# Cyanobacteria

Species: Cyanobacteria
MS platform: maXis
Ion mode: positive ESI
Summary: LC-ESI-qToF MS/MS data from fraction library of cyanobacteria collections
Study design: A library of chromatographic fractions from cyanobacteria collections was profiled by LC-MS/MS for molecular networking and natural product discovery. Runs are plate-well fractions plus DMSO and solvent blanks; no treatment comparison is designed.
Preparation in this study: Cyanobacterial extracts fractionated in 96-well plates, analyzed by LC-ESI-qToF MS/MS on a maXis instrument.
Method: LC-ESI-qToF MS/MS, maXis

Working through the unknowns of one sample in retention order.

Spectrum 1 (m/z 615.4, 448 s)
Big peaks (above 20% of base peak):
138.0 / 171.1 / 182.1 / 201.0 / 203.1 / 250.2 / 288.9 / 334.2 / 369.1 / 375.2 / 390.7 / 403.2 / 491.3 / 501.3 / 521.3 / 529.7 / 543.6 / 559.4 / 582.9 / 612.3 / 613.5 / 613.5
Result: Best ion formula, uncertain: C33H52NaO9+. This spectrum alone may not be enough to confirm it.

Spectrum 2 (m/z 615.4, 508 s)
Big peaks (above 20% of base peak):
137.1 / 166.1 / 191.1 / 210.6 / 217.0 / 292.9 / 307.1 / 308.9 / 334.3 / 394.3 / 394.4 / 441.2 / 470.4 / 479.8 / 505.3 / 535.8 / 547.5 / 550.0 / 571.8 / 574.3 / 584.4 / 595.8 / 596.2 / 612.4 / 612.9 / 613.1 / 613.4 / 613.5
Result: Best ion formula, uncertain: C33H52NaO9+. This spectrum alone may not be enough to confirm it.

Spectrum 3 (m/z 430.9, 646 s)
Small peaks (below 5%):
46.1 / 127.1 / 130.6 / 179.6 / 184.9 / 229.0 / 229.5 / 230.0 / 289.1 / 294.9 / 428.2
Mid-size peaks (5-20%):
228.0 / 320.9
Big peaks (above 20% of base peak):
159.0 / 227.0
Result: Reads as inorganic or metal-containing ion. A better scan would help confirm this. (p = 0.70)

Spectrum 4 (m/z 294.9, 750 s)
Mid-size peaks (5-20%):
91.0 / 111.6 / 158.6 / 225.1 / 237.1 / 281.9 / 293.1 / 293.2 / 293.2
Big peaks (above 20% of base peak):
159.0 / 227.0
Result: Reads as inorganic or metal-containing ion. A better scan would help confirm this. (p = 0.66)
